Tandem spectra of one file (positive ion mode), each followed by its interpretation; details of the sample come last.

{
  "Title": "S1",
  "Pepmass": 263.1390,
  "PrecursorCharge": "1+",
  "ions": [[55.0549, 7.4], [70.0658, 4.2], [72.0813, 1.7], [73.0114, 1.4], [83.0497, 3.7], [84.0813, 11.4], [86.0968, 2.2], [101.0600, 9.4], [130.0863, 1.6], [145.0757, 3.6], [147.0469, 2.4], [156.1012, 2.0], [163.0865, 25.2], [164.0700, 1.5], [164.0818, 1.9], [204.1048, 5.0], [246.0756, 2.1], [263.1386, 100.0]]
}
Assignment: The ion is C14H19N2O3+. A better scan would help confirm this. Estimated probability 0.93. RT 0.6 min.
Annotated peaks: m/z 263.1386 C14H19N2O3+ precursor; m/z 164.0700 C9H10NO2+ (C5H9NO lost); m/z 163.0865 C9H11N2O+; m/z 156.1012 C8H14NO2+; m/z 145.0757 C9H9N2+; m/z 130.0863 C6H12NO2+; m/z 101.0600 C5H9O2+; m/z 86.0968 C5H12N+; m/z 84.0813 C5H10N+; m/z 83.0497 C5H7O+; m/z 72.0813 C4H10N+; m/z 70.0658 C4H8N+; m/z 55.0549 C4H7+

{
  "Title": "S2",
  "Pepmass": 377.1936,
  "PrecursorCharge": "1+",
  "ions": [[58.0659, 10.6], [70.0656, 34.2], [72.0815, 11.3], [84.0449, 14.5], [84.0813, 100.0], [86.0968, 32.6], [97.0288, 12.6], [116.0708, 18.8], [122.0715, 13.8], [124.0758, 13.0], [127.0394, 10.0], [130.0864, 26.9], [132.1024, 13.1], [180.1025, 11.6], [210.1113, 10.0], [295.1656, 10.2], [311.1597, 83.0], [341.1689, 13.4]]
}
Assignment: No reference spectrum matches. No confident formula. By mass alone: 132.1024 C6H14NO2+, 130.0864 C6H12NO2+, 127.0394 C6H7O3+, 124.0758 C7H10NO+, 122.0715 C6H8N3+, 116.0708 C5H10NO2+, 97.0288 C5H5O2+, 86.0968 C5H12N+, 84.0813 C5H10N+, 84.0449 C4H6NO+, 72.0815 C4H10N+, 70.0656 C4H8N+, 58.0659 C3H8N+. Possible markers: 86.0968 (leucine or isoleucine immonium), 84.0813 (lysine or pipecolate immonium), 70.0656 (proline immonium). RT 0.6 min.

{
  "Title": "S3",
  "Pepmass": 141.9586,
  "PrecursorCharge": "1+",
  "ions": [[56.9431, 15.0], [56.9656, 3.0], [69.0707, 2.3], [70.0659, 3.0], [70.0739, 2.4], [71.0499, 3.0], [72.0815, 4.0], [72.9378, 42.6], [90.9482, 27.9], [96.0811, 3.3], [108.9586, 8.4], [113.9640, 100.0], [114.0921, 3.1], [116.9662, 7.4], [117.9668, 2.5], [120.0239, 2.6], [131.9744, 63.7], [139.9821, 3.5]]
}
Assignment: Reads as inorganic or metal-containing ion. Estimated probability 0.80. RT 0.7 min.

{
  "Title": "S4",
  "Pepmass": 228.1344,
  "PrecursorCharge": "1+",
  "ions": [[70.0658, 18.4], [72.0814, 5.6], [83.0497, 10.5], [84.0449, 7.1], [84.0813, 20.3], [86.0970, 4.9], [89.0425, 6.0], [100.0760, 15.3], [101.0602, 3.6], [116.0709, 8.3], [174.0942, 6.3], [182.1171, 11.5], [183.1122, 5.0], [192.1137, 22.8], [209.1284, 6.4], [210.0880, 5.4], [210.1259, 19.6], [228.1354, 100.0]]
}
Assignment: Ion formula probably C10H18N3O3+. This ion alone may not settle the call. Estimated probability 0.73. RT 0.5 min.
Annotated peaks: m/z 228.1354 C10H18N3O3+ precursor; m/z 192.1137 C10H14N3O+ (2 H2O lost); m/z 183.1122 C9H15N2O2+ (CH3NO lost); m/z 116.0709 C5H10NO2+; m/z 101.0602 C5H9O2+; m/z 100.0760 C5H10NO+; m/z 86.0970 C5H12N+; m/z 84.0813 C5H10N+; m/z 84.0449 C4H6NO+; m/z 83.0497 C5H7O+; m/z 72.0814 C4H10N+; m/z 70.0658 C4H8N+

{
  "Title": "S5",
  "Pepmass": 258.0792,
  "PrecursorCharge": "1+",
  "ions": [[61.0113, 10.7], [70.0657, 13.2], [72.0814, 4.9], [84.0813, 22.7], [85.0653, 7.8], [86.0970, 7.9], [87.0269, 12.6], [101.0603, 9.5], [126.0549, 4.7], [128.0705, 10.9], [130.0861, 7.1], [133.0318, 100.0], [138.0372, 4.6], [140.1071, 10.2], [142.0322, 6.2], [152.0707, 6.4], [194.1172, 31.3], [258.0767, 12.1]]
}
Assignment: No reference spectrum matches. Tentative formulas, best first: C11H16NO4S+, score 0.85. Top candidate: [M+H]+ of C11H15NO4S. Under C11H16NO4S+: fragments: 194.1172 C11H16NO2+, 152.0707 C8H10NO2+, 142.0322 C6H8NOS+, 140.1071 C8H14NO+, 138.0372 C7H8NS+, 133.0318 C5H9O2S+, 130.0861 C6H12NO2+, 128.0705 C6H10NO2+, 126.0549 C6H8NO2+, 101.0603 C5H9O2+, 87.0269 C4H7S+, 86.0970 C5H12N+, 85.0653 C5H9O+, 84.0813 C5H10N+, 72.0814 C4H10N+, 70.0657 C4H8N+, 61.0113 C2H5S+. RT 0.6 min.

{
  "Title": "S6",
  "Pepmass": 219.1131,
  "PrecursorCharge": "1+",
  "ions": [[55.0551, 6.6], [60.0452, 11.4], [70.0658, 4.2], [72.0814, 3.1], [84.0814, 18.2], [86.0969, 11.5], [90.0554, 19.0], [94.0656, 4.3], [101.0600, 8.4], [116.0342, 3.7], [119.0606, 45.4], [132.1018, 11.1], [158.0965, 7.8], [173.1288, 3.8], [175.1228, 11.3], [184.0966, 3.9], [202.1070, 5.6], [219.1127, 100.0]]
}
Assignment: Ion formula probably C12H15N2O2+. Estimated probability 0.53. RT 0.6 min.
Annotated peaks: m/z 219.1127 C12H15N2O2+ precursor; m/z 175.1228 C11H15N2+ (CO2 lost); m/z 158.0965 C11H12N+ (CH3NO2 lost); m/z 119.0606 C7H7N2+; m/z 101.0600 C5H9O2+; m/z 94.0656 C6H8N+; m/z 90.0554 C3H8NO2+; m/z 84.0814 C5H10N+; m/z 72.0814 C4H10N+; m/z 70.0658 C4H8N+; m/z 60.0452 C2H6NO+; m/z 55.0551 C4H7+

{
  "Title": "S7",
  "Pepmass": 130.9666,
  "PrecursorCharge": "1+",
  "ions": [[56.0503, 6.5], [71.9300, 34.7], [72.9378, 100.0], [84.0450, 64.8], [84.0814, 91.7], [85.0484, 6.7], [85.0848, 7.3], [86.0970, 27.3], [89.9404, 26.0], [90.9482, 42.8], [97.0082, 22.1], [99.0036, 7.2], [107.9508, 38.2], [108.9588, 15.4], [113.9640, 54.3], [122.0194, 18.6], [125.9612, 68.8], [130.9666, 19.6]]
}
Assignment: Reads as inorganic or metal-containing ion. Estimated probability 0.80. RT 0.7 min.

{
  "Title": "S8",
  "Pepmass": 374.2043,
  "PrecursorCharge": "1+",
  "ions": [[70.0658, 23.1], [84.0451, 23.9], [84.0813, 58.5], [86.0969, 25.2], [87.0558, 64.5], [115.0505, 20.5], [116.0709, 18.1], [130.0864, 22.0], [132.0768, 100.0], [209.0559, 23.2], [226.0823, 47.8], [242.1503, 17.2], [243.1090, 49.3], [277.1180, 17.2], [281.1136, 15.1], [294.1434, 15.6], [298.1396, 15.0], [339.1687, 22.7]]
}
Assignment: [M+H]+ of C15H27N5O6; a weak lead is Asn-Gln-Ile, CCC(C)C(NC(=O)C(CCC(N)=O)NC(=O)C(N)CC(N)=O)C(=O)O or something close to it. Likely class: Polypeptides. Estimated probability 0.51. RT 0.6 min.
Annotated peaks: m/z 298.1396 C13H20N3O5+ (C2H8N2O lost); m/z 281.1136 C13H17N2O5+ (C2H11N3O lost); m/z 277.1180 C14H17N2O4+ (CH11N3O2 lost); m/z 243.1090 C9H15N4O4+; m/z 242.1503 C11H20N3O3+; m/z 226.0823 C9H12N3O4+; m/z 132.0768 C4H10N3O2+; m/z 130.0864 C6H12NO2+; m/z 116.0709 C5H10NO2+; m/z 115.0505 C4H7N2O2+; m/z 87.0558 C3H7N2O+; m/z 86.0969 C5H12N+; m/z 84.0813 C5H10N+; m/z 84.0451 C4H6NO+; m/z 70.0658 C4H8N+
Chance of each structure for C15H27N5O6 [M+H]+: Asn-Gln-Ile, CCC(C)C(NC(=O)C(CCC(N)=O)NC(=O)C(N)CC(N)=O)C(=O)O, p=0.20; Asn-Gln-Leu, CC(C)CC(NC(=O)C(CCC(N)=O)NC(=O)C(N)CC(N)=O)C(=O)O, p=0.11; other, p=0.69

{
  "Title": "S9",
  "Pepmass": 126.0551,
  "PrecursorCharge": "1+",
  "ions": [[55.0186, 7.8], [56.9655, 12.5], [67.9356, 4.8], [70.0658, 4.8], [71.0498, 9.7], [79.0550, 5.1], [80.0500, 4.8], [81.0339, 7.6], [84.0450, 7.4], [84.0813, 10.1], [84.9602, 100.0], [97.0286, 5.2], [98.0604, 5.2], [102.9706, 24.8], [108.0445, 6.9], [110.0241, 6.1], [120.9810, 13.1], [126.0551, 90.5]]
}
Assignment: Ion formula probably C6H8NO2+. Some main peaks are unassigned, so the spectrum may be mixed. RT 0.7 min.

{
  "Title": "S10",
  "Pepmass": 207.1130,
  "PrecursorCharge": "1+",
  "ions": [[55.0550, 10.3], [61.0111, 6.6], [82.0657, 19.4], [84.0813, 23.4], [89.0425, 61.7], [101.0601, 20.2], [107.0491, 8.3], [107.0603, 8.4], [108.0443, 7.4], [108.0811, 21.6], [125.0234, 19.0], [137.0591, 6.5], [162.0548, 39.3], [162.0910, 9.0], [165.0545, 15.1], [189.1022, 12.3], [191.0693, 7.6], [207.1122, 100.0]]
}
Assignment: Ion formula probably C11H15N2O2+. The call may need more than this one scan. Estimated probability 0.53. RT 0.6 min.
Annotated peaks: m/z 207.1122 C11H15N2O2+ precursor; m/z 189.1022 C11H13N2O+ (H2O lost); m/z 162.0910 C10H12NO+ (CH3NO lost); m/z 162.0548 C9H8NO2+ (C2H7N lost); m/z 137.0591 C8H9O2+ (C3H6N2 lost); m/z 108.0811 C7H10N+ (C4H5NO2 lost); m/z 108.0443 C6H6NO+ (C5H9NO lost); m/z 107.0603 C6H7N2+; m/z 107.0491 C7H7O+; m/z 101.0601 C5H9O2+; m/z 84.0813 C5H10N+; m/z 82.0657 C5H8N+; m/z 55.0550 C4H7+

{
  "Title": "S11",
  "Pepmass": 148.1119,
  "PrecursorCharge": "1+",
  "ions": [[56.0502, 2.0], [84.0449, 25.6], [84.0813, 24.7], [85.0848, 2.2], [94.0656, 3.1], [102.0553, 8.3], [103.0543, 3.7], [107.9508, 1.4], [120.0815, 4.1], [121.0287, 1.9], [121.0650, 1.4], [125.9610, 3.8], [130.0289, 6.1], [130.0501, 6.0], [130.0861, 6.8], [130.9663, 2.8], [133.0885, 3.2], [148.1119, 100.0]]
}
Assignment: The ion is C10H14N+. May be an in-source fragment. RT 0.6 min.

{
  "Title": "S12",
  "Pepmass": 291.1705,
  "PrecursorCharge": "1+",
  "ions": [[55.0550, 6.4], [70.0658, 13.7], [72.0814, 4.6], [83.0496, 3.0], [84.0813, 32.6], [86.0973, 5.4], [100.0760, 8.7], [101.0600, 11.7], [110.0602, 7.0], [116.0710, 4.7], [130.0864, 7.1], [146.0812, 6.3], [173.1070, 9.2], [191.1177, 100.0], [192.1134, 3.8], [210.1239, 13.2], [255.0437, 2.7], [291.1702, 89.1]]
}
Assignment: Ion formula probably C16H23N2O3+. Estimated probability 0.65. RT 0.5 min.
Annotated peaks: m/z 291.1702 C16H23N2O3+ precursor; m/z 191.1177 C11H15N2O+; m/z 173.1070 C11H13N2+; m/z 146.0812 C6H12NO3+; m/z 130.0864 C6H12NO2+; m/z 116.0710 C5H10NO2+; m/z 110.0602 C6H8NO+; m/z 101.0600 C5H9O2+; m/z 100.0760 C5H10NO+; m/z 86.0973 C5H12N+; m/z 84.0813 C5H10N+; m/z 72.0814 C4H10N+; m/z 70.0658 C4H8N+; m/z 55.0550 C4H7+

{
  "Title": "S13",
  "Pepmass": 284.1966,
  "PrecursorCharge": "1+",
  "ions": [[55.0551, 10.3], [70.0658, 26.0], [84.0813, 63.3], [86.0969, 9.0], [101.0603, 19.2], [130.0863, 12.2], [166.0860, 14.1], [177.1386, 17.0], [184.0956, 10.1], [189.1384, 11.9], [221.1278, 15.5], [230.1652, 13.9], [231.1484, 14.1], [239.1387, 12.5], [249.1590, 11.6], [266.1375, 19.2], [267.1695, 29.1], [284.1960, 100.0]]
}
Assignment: Ion formula probably C14H26N3O3+. A better scan would help confirm this. Estimated probability 0.75. RT 0.5 min.
Annotated peaks: m/z 284.1960 C14H26N3O3+ precursor; m/z 239.1387 C12H19N2O3+ (C2H7N lost); m/z 230.1652 C14H20N3+ (3 H2O lost); m/z 189.1384 C12H17N2+ (C2H9NO3 lost); m/z 177.1386 C11H17N2+; m/z 166.0860 C9H12NO2+; m/z 130.0863 C6H12NO2+; m/z 101.0603 C5H9O2+; m/z 86.0969 C5H12N+; m/z 84.0813 C5H10N+; m/z 70.0658 C4H8N+; m/z 55.0551 C4H7+

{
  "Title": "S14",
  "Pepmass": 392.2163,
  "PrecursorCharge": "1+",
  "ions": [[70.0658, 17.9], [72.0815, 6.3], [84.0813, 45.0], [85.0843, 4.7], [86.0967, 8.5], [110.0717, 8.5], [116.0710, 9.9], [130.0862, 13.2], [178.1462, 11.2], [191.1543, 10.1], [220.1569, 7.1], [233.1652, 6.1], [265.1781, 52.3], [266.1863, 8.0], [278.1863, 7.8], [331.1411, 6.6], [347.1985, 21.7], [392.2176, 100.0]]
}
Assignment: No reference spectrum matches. No confident formula. By mass alone: 116.0710 C5H10NO2+, 110.0717 C5H8N3+, 86.0967 C5H12N+, 84.0813 C5H10N+, 72.0815 C4H10N+, 70.0658 C4H8N+. Possible markers: 110.0717 (histidine immonium), 86.0967 (leucine or isoleucine immonium), 84.0813 (lysine or pipecolate immonium). RT 0.6 min.

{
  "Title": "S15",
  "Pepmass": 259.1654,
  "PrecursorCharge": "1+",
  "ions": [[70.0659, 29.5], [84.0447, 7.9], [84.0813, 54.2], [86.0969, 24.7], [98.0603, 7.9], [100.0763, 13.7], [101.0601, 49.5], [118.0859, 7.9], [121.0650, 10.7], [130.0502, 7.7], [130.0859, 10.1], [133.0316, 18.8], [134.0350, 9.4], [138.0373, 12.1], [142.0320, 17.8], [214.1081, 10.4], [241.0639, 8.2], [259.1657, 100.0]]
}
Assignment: Ion formula probably C12H23N2O4+. Estimated probability 0.78. RT 0.7 min.
Annotated peaks: m/z 259.1657 C12H23N2O4+ precursor; m/z 214.1081 C10H16NO4+ (C2H7N lost); m/z 130.0859 C6H12NO2+; m/z 130.0502 C5H8NO3+; m/z 121.0650 C8H9O+; m/z 118.0859 C5H12NO2+; m/z 101.0601 C5H9O2+; m/z 100.0763 C5H10NO+; m/z 98.0603 C5H8NO+; m/z 86.0969 C5H12N+; m/z 84.0813 C5H10N+; m/z 84.0447 C4H6NO+; m/z 70.0659 C4H8N+

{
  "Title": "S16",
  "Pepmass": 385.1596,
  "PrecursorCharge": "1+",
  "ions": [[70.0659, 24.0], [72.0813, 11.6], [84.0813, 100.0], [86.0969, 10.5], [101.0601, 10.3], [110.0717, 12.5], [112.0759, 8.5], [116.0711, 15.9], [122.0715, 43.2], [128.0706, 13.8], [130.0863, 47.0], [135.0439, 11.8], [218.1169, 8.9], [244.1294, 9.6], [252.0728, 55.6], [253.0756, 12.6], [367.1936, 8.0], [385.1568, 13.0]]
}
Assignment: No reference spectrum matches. No confident formula. By mass alone: 130.0863 C6H12NO2+, 128.0706 C6H10NO2+, 122.0715 C6H8N3+, 116.0711 C5H10NO2+, 112.0759 C6H10NO+, 110.0717 C5H8N3+, 101.0601 C5H9O2+, 86.0969 C5H12N+, 84.0813 C5H10N+, 72.0813 C4H10N+, 70.0659 C4H8N+. Possible markers: 84.0813 (lysine or pipecolate immonium), 70.0659 (proline immonium). RT 0.5 min.

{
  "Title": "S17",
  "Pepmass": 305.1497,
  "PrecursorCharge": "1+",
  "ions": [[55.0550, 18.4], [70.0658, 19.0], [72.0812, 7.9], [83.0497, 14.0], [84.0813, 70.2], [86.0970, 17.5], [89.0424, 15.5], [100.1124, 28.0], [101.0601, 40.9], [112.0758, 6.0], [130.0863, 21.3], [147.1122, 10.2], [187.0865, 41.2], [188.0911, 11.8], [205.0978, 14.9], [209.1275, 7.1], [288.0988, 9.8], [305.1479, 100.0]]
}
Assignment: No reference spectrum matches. Tentative formulas, best first: C16H21N2O4+, score 0.76. Top candidate: [M+H]+ of C16H20N2O4. Under C16H21N2O4+: peaks explained: 205.0978 C11H13N2O2+, 187.0865 C11H11N2O+, 147.1122 C6H15N2O2+, 130.0863 C6H12NO2+, 112.0758 C6H10NO+, 101.0601 C5H9O2+, 100.1124 C6H14N+, 86.0970 C5H12N+, 84.0813 C5H10N+, 83.0497 C5H7O+, 72.0812 C4H10N+, 70.0658 C4H8N+, 55.0550 C4H7+. RT 0.6 min.

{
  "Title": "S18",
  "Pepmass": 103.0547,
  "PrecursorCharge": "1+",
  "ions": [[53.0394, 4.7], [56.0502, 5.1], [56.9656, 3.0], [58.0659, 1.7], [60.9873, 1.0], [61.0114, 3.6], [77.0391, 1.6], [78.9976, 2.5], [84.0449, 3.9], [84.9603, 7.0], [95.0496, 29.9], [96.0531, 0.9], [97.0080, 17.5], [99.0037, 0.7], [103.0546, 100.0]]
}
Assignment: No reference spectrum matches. No confident formula. By mass alone: 77.0391 C6H5+. RT 0.5 min.

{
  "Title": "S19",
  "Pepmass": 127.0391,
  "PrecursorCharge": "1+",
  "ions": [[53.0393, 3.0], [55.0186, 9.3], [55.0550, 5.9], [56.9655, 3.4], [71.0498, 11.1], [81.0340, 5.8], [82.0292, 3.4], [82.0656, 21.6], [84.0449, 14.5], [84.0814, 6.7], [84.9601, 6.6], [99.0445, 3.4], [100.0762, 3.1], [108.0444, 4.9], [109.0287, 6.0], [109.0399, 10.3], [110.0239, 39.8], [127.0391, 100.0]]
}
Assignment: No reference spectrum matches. No confident formula. Precursor loses H2O to 109.0287, CH2O2 to 81.0340. By mass alone: 109.0287 C6H5O2+, 99.0445 C5H7O2+, 82.0292 C4H4NO+, 81.0340 C5H5O+, 71.0498 C4H7O+, 55.0550 C4H7+, 55.0186 C3H3O+, 53.0393 C4H5+. RT 0.5 min.

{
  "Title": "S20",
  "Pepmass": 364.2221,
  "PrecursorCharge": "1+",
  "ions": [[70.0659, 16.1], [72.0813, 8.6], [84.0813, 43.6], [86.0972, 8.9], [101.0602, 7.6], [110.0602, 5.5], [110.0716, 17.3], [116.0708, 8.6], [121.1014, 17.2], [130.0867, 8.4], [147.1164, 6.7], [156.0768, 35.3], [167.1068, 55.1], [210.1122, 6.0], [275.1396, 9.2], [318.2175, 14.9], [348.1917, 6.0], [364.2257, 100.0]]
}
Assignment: Ion formula probably C19H30N3O4+. Estimated probability 0.82. RT 0.7 min.
Annotated peaks: m/z 364.2257 C19H30N3O4+ precursor; m/z 348.1917 C18H26N3O4+ (CH4 lost); m/z 318.2175 C18H28N3O2+ (CH2O2 lost); m/z 275.1396 C15H19N2O3+ (C4H11NO lost); m/z 210.1122 C11H16NO3+; m/z 167.1068 C10H15O2+; m/z 156.0768 C6H10N3O2+; m/z 147.1164 C11H15+; m/z 130.0867 C6H12NO2+; m/z 121.1014 C9H13+; m/z 116.0708 C5H10NO2+; m/z 110.0716 C5H8N3+; m/z 110.0602 C6H8NO+; m/z 101.0602 C5H9O2+; m/z 86.0972 C5H12N+; m/z 84.0813 C5H10N+; m/z 72.0813 C4H10N+; m/z 70.0659 C4H8N+

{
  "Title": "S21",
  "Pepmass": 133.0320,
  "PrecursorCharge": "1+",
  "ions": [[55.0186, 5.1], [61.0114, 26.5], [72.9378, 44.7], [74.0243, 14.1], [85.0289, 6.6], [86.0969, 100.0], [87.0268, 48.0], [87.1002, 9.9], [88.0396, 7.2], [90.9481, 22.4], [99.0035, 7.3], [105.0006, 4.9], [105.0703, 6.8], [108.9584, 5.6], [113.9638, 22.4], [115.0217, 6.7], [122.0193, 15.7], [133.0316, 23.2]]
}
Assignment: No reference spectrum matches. No confident formula. Precursor loses CH2O2 to 87.0268. By mass alone: 85.0289 C4H5O2+, 55.0186 C3H3O+. RT 0.6 min.

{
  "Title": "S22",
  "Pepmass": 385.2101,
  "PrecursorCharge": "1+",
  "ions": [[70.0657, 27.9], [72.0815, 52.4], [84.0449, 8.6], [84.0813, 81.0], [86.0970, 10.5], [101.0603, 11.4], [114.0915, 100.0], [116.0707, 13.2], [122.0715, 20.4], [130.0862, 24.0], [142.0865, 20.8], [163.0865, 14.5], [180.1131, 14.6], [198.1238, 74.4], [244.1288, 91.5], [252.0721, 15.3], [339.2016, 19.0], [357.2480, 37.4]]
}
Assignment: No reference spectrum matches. No confident formula. By mass alone: 142.0865 C7H12NO2+, 122.0715 C6H8N3+, 116.0707 C5H10NO2+, 114.0915 C6H12NO+, 101.0603 C5H9O2+, 86.0970 C5H12N+, 84.0813 C5H10N+, 84.0449 C4H6NO+, 72.0815 C4H10N+, 70.0657 C4H8N+. Possible markers: 84.0813 (lysine or pipecolate immonium), 70.0657 (proline immonium). RT 0.6 min.

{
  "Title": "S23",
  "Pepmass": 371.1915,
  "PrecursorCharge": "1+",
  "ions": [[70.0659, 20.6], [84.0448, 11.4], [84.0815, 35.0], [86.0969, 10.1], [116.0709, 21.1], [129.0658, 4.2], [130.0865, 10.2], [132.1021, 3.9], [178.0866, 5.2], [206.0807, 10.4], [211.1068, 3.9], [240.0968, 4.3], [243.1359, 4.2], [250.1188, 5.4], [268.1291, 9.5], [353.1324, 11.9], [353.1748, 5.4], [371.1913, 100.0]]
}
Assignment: Ion formula probably C16H27N4O6+. This ion alone may not settle the call. Estimated probability 0.77. RT 0.7 min.
Annotated peaks: m/z 371.1913 C16H27N4O6+ precursor; m/z 268.1291 C12H18N3O4+; m/z 250.1188 C12H16N3O3+; m/z 206.0807 C11H12NO3+; m/z 178.0866 C10H12NO2+; m/z 132.1021 C6H14NO2+; m/z 130.0865 C6H12NO2+; m/z 129.0658 C5H9N2O2+; m/z 116.0709 C5H10NO2+; m/z 86.0969 C5H12N+; m/z 84.0815 C5H10N+; m/z 84.0448 C4H6NO+; m/z 70.0659 C4H8N+

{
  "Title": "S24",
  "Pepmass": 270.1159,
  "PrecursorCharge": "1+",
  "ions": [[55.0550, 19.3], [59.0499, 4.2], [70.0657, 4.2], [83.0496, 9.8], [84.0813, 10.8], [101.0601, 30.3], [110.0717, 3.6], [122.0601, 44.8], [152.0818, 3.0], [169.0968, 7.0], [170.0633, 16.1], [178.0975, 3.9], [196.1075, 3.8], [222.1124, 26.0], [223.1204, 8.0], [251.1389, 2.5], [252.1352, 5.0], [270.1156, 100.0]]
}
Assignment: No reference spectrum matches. Tentative formulas, best first: C13H20NO3S+, score 0.74. Top candidate: [M+H]+ of C13H19NO3S. Under C13H20NO3S+: main product ions: 222.1124 C12H16NO3+, 170.0633 C8H12NOS+, 122.0601 C7H8NO+, 101.0601 C5H9O2+, 84.0813 C5H10N+, 83.0496 C5H7O+, 70.0657 C4H8N+, 59.0499 C3H7O+, 55.0550 C4H7+. Precursor loses CH4S to 222.1124. RT 0.6 min.

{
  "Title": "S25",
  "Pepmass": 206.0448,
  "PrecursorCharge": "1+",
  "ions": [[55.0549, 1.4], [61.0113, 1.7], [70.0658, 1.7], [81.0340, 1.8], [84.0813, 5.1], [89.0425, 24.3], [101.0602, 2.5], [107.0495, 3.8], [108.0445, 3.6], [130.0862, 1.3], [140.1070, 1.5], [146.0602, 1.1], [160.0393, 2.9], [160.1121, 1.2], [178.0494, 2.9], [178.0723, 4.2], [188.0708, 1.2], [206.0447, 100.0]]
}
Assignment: Ion formula probably C10H8NO4+. A better scan would help confirm this. RT 0.6 min.

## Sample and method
Organism: Rattus norvegicus
Acquired on: Q Exactive
Sample: time: time point 1; treatment: control diet; latitude and longitude as deposited: 42.06 N, 87.67 W; material: feces; extract: methanol-water methanol-water (1:1); method: C18 reverse phase, positive mode, Q Exactive; strain: Sprague Dawley
Study: ONR Primary - Stool and Plasma
Repository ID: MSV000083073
